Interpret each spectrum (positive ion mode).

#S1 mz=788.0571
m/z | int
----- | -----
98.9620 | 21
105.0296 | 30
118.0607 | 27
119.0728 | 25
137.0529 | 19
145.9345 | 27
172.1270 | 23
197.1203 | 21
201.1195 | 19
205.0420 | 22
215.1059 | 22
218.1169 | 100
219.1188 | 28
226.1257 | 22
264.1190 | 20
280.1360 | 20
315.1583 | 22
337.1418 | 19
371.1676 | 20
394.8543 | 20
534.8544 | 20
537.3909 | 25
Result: No confident match or formula. It comes off at 344 s.

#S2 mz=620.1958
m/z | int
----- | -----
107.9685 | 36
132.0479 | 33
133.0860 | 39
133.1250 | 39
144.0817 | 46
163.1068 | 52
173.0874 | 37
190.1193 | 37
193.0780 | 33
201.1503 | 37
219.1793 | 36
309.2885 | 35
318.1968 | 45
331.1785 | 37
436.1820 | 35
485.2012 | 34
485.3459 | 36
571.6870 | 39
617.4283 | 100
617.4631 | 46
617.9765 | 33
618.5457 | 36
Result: Best ion formula, uncertain: C27H35NNaO14+. This ion alone may not settle the call. It comes off at 475 s.

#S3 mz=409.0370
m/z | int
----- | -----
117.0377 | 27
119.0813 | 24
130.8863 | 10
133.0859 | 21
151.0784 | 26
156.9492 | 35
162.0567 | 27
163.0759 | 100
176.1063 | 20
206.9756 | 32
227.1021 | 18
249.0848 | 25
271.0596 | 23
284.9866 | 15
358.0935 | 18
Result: Tentative formulas, best first: C13H17N2O9S2+ (90% of fragment height). It comes off at 324 s.

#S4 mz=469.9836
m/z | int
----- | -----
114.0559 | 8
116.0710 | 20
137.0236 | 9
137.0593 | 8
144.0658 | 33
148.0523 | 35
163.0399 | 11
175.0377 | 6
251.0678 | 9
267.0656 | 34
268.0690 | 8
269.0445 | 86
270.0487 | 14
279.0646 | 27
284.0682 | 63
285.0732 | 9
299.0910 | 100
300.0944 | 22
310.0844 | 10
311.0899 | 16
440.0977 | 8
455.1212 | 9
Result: Low-mass fragments fit 116.0710 C5H10NO2+, 114.0559 C5H8NO2+. It comes off at 271 s.

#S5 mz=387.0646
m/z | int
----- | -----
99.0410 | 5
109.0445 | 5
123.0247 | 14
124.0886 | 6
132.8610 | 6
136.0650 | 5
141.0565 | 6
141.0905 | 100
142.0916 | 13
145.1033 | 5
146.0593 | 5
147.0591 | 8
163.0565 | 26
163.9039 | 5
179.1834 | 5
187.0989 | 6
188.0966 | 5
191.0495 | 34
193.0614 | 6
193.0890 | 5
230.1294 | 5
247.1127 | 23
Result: Tentative formulas, best first: C16H20O7PS+ (83% of fragment height). It comes off at 324 s.

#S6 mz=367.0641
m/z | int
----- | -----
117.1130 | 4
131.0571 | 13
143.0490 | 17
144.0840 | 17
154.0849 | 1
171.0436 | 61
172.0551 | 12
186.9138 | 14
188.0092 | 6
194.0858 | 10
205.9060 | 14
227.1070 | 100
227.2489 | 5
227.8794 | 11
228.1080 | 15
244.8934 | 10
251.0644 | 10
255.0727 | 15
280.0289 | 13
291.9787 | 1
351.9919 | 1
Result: Tentative formulas, best first: C10H16N4O9P+ (71% of fragment height). It comes off at 311 s.

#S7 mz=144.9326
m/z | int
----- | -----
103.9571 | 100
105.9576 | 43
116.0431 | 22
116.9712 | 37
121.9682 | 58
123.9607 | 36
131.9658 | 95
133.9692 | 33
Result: Likely inorganic or metal-containing ion. Estimated probability 0.80. It comes off at 470 s.

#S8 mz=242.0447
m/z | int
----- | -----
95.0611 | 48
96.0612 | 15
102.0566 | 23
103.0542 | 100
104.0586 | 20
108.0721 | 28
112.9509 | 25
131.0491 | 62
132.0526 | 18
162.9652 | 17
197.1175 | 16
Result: Low-mass fragments fit 102.0566 C4H8NO2+, 95.0611 C5H7N2+. Tentative formulas, best first: C8H9ClN5O2+ (63% of fragment height). It comes off at 202 s.

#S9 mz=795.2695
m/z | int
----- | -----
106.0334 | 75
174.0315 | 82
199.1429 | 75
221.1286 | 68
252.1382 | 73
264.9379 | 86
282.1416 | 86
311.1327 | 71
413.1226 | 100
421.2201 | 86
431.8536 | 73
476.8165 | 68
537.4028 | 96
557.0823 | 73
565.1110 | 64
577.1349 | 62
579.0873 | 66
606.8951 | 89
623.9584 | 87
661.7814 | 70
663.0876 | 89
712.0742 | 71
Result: Best ion formula, uncertain: C42H44NaO14+. This ion alone may not settle the call. It comes off at 342 s.

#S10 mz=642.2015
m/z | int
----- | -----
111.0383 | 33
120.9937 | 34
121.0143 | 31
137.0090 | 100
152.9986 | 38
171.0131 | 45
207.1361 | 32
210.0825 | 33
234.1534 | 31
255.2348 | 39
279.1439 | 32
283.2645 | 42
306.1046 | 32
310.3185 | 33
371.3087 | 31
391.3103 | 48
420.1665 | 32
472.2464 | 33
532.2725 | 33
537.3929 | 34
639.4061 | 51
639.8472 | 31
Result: Best ion formula, uncertain: C28H36NO16+. This scan alone may not settle the call. It comes off at 476 s.

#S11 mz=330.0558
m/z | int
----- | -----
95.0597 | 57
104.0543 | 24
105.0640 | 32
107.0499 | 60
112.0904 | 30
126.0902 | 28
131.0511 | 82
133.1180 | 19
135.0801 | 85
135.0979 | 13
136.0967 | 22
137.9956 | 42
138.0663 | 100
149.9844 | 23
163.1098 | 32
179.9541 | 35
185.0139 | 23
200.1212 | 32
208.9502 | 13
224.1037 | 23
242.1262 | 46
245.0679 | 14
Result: Low-mass fragments fit 136.0967 C5H14NO3+. Tentative formulas, best first: C12H16N3O4S2+ (82% of fragment height). It comes off at 246 s.

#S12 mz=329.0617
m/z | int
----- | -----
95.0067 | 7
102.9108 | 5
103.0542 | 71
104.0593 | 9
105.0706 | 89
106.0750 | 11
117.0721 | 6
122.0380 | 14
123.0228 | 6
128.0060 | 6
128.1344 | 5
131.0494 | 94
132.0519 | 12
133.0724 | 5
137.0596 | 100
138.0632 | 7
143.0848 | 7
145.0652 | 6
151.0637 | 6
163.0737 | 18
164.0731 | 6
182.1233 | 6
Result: Tentative formulas, best first: C12H13N2O9+ (85% of fragment height); C13H17N2O4S2+ (91% of fragment height). It comes off at 291 s.

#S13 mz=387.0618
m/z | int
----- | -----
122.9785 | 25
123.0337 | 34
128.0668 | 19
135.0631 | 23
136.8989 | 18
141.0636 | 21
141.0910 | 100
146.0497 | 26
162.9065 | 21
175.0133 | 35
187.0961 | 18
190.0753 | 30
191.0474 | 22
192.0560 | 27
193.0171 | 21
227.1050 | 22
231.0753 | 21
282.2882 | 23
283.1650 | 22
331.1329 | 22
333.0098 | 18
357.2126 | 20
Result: Tentative formulas, best first: C16H14F3N2O4S+ (77% of fragment height). It comes off at 316 s.

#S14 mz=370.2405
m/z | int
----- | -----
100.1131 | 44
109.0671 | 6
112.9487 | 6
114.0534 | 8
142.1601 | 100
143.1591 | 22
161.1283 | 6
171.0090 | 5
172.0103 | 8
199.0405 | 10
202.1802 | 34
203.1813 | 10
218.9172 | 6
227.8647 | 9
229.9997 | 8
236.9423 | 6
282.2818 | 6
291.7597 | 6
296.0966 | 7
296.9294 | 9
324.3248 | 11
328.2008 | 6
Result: Low-mass fragments fit 142.1601 C9H20N+, 100.1131 C6H14N+. Tentative formulas, best first: C16H36NO8+ (52% of fragment height). It comes off at 365 s.

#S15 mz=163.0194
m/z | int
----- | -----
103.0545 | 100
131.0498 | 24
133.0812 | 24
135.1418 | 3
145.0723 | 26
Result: Tentative formulas, best first: C9H7OS+ (56% of fragment height). It comes off at 293 s.

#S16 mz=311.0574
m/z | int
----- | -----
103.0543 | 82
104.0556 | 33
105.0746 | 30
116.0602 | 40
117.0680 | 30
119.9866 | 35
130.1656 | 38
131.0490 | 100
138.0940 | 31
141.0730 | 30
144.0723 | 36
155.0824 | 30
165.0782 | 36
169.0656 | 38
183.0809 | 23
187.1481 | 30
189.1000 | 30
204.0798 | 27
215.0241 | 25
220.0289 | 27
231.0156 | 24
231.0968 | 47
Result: Tentative formulas, best first: C14H16ClN2O2S+ (77% of fragment height). It comes off at 290 s.

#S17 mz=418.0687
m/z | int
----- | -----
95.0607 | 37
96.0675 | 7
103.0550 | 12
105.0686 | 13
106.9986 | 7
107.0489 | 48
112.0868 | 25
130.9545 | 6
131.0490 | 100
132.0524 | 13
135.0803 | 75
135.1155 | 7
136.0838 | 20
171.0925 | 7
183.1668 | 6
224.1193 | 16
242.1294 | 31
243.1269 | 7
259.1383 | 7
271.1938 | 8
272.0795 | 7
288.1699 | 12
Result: Tentative formulas, best first: C18H16N3O7S+ (87% of fragment height). It comes off at 258 s.

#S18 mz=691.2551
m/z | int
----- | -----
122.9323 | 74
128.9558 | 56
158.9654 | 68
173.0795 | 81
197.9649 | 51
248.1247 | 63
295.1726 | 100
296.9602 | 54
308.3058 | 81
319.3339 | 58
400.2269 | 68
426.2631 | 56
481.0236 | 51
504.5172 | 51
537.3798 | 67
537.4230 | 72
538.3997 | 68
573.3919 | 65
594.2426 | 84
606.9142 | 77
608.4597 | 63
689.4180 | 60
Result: Best ion formula, uncertain: C32H44NaO15+. It comes off at 438 s.

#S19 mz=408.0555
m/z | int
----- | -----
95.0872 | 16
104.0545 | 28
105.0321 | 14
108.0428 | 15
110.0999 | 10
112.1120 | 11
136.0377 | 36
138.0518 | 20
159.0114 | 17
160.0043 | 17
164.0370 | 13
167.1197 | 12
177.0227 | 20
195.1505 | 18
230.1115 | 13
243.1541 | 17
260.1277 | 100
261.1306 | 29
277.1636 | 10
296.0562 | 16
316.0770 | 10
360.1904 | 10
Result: Low-mass fragments fit 112.1120 C7H14N+, 95.0872 C7H11+. It comes off at 305 s.

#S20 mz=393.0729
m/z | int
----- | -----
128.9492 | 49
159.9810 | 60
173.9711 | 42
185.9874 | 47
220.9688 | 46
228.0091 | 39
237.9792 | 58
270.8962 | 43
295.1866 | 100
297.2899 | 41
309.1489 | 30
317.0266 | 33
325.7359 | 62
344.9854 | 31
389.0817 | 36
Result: Best ion formula, uncertain: C20H14ClN4O3+. This scan alone may not settle the call. Much of the strong signal is not assigned to this ion. It comes off at 203 s.

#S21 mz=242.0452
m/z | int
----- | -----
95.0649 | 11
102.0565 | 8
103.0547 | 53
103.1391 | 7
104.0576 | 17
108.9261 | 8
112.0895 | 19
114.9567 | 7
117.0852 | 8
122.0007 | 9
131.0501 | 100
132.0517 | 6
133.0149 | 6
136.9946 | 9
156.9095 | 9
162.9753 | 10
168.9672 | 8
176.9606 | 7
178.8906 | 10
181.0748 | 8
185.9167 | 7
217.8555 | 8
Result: Low-mass fragments fit 102.0565 C4H8NO2+. Tentative formulas, best first: C10H12NO4S+ (46% of fragment height). It comes off at 204 s.

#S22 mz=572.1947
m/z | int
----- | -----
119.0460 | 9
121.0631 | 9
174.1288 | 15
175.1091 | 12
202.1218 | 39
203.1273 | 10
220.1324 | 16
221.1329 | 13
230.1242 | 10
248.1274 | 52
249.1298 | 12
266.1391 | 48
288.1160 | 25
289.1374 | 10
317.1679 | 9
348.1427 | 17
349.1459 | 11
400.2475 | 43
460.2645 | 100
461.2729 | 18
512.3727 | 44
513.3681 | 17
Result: Best ion formula, uncertain: C25H34NO14+. This scan alone may not settle the call. Estimated probability 0.67. It comes off at 488 s.
Annotated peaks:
  174.1288 C12H16N+
  202.1218 C13H16NO+
  220.1324 C13H18NO2+
  221.1329 C17H17+
  248.1274 C14H18NO3+
  266.1391 C14H20NO4+
  349.1459 C22H21O4+

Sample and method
Acquired on: maXis
Preparation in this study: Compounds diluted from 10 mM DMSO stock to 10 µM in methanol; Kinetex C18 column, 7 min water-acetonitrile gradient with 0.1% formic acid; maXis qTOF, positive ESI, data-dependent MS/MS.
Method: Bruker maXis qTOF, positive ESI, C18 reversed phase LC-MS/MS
Run type: standard
Project: NIH Natural Products Library
